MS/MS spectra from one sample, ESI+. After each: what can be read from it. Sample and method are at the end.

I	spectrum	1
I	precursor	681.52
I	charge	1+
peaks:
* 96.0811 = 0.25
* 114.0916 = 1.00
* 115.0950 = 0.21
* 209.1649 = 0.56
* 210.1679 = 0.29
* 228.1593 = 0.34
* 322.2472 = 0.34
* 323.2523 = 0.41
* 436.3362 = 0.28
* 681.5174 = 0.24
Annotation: Small ions: 114.0916 C6H12NO+, 96.0811 C6H10N+. Observed at 2.3 min.

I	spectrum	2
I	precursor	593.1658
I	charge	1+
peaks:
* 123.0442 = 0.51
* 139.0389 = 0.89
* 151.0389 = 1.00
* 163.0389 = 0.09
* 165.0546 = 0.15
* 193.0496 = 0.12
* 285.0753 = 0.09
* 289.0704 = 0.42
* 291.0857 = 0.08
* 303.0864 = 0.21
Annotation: Small ions: 139.0389 C7H7O3+, 123.0442 C7H7O2+. Observed at 2.3 min.

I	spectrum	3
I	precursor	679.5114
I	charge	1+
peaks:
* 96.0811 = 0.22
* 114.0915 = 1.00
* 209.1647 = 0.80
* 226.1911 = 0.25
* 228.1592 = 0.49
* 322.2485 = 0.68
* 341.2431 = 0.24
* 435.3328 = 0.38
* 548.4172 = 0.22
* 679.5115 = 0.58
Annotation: Small ions: 114.0915 C6H12NO+, 96.0811 C6H10N+. Observed at 2.4 min.

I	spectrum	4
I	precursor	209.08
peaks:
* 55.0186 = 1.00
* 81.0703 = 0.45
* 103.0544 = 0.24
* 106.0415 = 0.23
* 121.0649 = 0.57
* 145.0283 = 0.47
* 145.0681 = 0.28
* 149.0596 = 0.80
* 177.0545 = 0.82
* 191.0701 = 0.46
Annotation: Small ions: 121.0649 C8H9O+, 103.0544 C8H7+, 81.0703 C6H9+. Observed at 2.4 min.

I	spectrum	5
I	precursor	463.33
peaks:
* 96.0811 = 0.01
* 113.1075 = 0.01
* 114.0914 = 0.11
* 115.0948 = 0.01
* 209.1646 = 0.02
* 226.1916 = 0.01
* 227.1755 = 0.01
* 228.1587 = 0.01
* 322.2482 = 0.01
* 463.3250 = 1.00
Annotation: Small ions: 114.0914 C6H12NO+, 113.1075 C6H13N2+, 96.0811 C6H10N+. Observed at 2.4 min.

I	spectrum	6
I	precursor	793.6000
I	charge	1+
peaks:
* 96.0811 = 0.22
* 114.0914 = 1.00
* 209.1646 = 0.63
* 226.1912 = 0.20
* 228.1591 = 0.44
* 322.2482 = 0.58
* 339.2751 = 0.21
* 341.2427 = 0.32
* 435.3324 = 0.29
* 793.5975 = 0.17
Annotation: Small ions: 114.0914 C6H12NO+, 96.0811 C6H10N+. Observed at 2.4 min.

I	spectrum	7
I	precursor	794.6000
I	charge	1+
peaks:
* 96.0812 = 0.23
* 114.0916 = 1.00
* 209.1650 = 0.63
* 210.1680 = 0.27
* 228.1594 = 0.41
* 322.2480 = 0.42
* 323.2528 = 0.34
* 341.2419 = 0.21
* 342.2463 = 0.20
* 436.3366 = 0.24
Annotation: Small ions: 114.0916 C6H12NO+, 96.0812 C6H10N+. Observed at 2.4 min.

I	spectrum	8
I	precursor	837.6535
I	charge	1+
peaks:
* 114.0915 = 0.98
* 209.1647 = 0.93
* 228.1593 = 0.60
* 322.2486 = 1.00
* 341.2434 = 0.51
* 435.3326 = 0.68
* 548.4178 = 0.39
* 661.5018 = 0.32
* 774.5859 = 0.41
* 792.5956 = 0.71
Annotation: Small ions: 114.0915 C6H12NO+. Observed at 2.4 min.

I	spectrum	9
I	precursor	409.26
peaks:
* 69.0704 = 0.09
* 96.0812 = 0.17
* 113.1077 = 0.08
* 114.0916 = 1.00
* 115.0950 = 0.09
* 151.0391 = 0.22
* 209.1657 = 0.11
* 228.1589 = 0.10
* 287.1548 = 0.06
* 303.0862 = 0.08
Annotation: Small ions: 114.0916 C6H12NO+, 113.1077 C6H13N2+, 96.0812 C6H10N+, 69.0704 C5H9+. Observed at 2.4 min.

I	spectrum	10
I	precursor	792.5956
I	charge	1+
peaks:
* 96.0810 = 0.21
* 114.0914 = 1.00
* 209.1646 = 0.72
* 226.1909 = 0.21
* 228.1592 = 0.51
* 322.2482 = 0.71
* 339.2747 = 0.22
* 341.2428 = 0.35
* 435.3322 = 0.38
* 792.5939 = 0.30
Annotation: Small ions: 114.0914 C6H12NO+, 96.0810 C6H10N+. Observed at 2.5 min.

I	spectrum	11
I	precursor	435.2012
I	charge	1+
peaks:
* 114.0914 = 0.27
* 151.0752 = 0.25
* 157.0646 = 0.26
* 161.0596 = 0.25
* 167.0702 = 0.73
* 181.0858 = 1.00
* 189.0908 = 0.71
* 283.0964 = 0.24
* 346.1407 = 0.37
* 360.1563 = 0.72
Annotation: Small ions: 114.0914 C6H12NO+. Observed at 2.5 min.

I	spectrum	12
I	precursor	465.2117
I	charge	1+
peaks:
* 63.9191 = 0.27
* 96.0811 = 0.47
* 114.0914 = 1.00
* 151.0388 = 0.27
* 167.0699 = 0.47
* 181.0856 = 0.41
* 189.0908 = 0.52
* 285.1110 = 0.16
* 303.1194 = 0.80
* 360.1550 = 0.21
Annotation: Small ions: 114.0914 C6H12NO+, 96.0811 C6H10N+. Observed at 2.5 min.

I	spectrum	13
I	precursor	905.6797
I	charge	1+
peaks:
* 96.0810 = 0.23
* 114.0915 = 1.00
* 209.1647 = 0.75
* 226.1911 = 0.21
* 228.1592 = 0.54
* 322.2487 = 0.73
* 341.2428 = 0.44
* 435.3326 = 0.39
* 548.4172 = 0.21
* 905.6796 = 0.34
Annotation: Small ions: 114.0915 C6H12NO+, 96.0810 C6H10N+. Observed at 2.5 min.

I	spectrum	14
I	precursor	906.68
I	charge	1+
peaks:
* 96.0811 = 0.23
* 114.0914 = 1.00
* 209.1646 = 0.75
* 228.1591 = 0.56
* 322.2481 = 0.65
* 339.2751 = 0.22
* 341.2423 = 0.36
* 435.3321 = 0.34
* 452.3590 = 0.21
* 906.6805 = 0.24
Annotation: Small ions: 114.0914 C6H12NO+, 96.0811 C6H10N+. Observed at 2.5 min.

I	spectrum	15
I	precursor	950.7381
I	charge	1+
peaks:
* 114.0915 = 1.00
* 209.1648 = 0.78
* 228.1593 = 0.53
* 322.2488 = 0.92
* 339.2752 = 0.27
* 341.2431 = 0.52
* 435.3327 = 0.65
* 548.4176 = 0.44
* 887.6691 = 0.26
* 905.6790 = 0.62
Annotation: Small ions: 114.0915 C6H12NO+. Observed at 2.5 min.

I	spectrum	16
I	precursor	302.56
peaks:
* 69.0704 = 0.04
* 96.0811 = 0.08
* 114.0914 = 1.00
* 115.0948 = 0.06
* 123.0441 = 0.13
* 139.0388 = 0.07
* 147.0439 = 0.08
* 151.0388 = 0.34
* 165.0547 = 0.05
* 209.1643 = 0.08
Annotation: Small ions: 96.0811 C6H10N+. Observed at 2.6 min.

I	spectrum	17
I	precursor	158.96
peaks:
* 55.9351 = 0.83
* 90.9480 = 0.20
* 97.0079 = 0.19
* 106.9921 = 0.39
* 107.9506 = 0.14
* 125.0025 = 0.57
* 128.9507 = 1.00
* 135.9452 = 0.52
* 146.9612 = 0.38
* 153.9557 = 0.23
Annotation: Likely inorganic or metal-containing ion. Estimated probability 0.80. Observed at 2.6 min.

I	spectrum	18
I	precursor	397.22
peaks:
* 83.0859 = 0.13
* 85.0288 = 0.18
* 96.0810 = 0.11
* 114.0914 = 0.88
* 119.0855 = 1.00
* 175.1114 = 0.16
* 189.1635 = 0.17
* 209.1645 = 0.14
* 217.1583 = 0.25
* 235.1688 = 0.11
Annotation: Small ions: 119.0855 C9H11+, 114.0914 C6H12NO+, 96.0810 C6H10N+, 85.0288 C4H5O2+, 83.0859 C6H11+. Observed at 2.6 min.

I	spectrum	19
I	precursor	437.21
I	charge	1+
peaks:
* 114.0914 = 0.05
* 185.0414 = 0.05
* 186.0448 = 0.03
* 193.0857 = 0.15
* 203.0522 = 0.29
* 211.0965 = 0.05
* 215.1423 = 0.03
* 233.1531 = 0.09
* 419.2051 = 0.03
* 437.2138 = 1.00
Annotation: Small ions: 114.0914 C6H12NO+. Observed at 2.6 min.

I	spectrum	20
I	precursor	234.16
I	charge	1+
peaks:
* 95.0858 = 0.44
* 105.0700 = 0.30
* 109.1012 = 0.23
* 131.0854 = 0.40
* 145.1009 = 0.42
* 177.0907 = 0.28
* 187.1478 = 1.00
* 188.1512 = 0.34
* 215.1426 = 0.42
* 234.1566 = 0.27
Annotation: Small ions: 131.0854 C10H11+, 109.1012 C8H13+, 105.0700 C8H9+, 95.0858 C7H11+. Observed at 2.6 min.

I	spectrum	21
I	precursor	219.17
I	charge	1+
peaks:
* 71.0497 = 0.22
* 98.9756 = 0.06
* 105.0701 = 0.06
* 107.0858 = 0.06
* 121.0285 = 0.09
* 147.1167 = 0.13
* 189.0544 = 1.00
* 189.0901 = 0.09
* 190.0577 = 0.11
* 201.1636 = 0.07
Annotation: Small ions: 71.0497 C4H7O+. Observed at 2.6 min.

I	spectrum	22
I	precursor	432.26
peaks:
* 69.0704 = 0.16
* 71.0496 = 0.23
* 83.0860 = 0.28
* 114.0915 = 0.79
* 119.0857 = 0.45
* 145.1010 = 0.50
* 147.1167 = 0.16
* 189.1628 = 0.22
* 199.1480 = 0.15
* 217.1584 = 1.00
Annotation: Small ions: 119.0857 C9H11+, 114.0915 C6H12NO+, 83.0860 C6H11+, 71.0496 C4H7O+, 69.0704 C5H9+. Observed at 2.6 min.

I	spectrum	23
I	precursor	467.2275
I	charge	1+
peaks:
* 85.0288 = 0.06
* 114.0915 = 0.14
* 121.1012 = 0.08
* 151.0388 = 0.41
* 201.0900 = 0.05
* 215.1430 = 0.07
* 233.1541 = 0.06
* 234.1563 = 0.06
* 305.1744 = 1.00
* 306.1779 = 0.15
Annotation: Small ions: 114.0915 C6H12NO+, 85.0288 C4H5O2+. Observed at 2.6 min.

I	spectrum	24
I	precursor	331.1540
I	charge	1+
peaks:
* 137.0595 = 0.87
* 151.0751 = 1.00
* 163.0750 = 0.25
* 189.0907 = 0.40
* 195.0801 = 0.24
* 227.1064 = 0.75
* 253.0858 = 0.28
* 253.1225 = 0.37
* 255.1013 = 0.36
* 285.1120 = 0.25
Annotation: Unknown. Observed at 2.7 min.

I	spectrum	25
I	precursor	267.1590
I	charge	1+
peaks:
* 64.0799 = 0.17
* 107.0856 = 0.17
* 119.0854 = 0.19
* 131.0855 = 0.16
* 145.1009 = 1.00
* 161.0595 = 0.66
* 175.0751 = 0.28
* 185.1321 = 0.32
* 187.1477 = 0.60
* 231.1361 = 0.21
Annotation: Small ions: 131.0855 C10H11+, 119.0854 C9H11+, 107.0856 C8H11+. Observed at 2.7 min.

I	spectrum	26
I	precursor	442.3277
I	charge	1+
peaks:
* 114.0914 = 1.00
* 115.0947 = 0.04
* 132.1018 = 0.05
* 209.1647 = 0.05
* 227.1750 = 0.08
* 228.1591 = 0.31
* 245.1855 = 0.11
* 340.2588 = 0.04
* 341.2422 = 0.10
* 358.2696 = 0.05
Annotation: Small ions: 114.0914 C6H12NO+. Observed at 2.7 min.

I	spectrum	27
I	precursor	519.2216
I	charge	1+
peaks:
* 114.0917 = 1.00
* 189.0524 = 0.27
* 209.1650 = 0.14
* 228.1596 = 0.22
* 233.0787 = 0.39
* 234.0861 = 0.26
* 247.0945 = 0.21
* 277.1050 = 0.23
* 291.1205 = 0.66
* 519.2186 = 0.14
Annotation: Small ions: 114.0917 C6H12NO+. Observed at 2.7 min.

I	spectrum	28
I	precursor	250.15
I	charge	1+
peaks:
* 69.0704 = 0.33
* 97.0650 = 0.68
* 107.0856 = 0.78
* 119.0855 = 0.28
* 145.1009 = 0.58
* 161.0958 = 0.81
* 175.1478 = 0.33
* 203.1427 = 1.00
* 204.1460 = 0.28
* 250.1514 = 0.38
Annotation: Unassigned. Observed at 2.7 min.

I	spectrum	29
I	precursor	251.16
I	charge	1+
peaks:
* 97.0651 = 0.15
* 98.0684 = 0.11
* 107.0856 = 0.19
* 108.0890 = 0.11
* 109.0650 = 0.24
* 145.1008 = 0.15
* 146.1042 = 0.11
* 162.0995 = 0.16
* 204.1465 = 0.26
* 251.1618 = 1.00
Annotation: No confident match or formula. Observed at 2.7 min.

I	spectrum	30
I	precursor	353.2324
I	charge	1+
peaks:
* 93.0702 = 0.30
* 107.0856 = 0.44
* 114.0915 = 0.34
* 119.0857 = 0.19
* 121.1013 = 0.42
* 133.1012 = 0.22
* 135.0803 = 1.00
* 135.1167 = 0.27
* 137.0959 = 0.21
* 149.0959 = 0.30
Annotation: Small ions: 149.0959 C10H13O+, 137.0959 C9H13O+, 135.0803 C9H11O+, 119.0857 C9H11+, 114.0915 C6H12NO+, 107.0856 C8H11+, 93.0702 C7H9+. Observed at 2.8 min.

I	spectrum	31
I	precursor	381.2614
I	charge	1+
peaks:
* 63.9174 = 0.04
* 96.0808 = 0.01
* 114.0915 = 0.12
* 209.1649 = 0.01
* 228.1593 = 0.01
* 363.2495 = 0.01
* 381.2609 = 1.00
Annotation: Small ions: 114.0915 C6H12NO+, 96.0808 C6H10N+. Observed at 2.8 min.

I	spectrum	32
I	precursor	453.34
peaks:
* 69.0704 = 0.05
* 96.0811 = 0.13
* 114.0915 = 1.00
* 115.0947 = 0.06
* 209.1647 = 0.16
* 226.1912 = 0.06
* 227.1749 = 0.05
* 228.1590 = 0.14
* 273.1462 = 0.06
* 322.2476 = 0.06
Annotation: Small ions: 114.0915 C6H12NO+, 96.0811 C6H10N+, 69.0704 C5H9+. Observed at 2.8 min.

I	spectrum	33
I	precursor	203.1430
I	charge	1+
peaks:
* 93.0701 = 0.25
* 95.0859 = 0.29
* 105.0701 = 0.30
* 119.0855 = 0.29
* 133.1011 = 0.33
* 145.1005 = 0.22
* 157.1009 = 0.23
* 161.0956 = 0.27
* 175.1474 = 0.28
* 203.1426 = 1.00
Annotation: Small ions: 157.1009 C12H13+, 119.0855 C9H11+, 105.0701 C8H9+, 95.0859 C7H11+, 93.0701 C7H9+. Observed at 2.8 min.

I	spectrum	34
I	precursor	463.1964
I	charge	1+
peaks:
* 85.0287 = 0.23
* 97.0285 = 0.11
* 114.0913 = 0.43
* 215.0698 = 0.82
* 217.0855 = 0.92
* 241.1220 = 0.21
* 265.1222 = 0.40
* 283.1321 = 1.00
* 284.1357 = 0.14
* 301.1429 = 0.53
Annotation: Small ions: 114.0913 C6H12NO+, 97.0285 C5H5O2+, 85.0287 C4H5O2+. Observed at 2.8 min.

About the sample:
Organism or sample type: Euphorbiaceae
Acquired on: Q-Exactive Plus
Study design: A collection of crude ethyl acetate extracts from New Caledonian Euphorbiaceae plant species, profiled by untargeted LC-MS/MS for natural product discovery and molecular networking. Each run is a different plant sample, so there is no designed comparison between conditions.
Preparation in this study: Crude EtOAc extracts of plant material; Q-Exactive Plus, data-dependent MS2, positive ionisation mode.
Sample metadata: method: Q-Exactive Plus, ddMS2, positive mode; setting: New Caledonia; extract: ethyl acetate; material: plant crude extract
Study: New Caledonian Euphorbiaceae part1
Repository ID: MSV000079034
